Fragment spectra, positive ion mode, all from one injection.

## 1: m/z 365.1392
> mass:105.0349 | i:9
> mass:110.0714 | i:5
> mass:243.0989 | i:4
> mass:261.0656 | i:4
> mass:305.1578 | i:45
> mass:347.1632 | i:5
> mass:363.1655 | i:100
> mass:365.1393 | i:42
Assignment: Best ion formula, uncertain: C20H22NaO5+. This ion alone may not settle the call. Some main peaks are unassigned, so the spectrum may be mixed. Retention 2.7 min.

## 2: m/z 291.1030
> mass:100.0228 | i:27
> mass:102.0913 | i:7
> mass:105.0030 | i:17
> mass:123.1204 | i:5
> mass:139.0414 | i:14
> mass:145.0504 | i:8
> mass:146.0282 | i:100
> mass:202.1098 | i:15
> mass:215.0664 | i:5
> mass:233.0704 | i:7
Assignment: Likely formula C11H18N2O5S ([M+H]+, ion C11H19N2O5S+). Likely class: Carboxylic acids and derivatives. Retention 2.7 min.
Ranked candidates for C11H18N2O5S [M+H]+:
  0.17 CC(C)C(NC(=O)C1(C)NC(C(=O)O)CS1)C(=O)O (in silico)
  0.03 CC(C)C(NC(=O)C1CSCC(C(=O)O)N1)C(=O)O (in silico)
  0.80 other
Annotated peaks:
  215.0664: C8H11N2O5+
  202.1098: C9H16NO4+
  146.0282: C5H8NO2S+
  145.0504: C6H9O4+
  102.0913: C5H12NO+
  100.0228: C4H6NS+

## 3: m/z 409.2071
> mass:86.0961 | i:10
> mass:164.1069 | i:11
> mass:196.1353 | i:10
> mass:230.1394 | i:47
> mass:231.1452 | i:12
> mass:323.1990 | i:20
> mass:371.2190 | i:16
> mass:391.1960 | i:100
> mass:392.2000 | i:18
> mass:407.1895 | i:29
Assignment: Best ion formula, uncertain: C22H30N2NaO4+. This ion alone may not settle the call. Retention 2.7 min.

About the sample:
Organism or sample type: Homo sapiens
Mass spectrometer: maXis
Preparation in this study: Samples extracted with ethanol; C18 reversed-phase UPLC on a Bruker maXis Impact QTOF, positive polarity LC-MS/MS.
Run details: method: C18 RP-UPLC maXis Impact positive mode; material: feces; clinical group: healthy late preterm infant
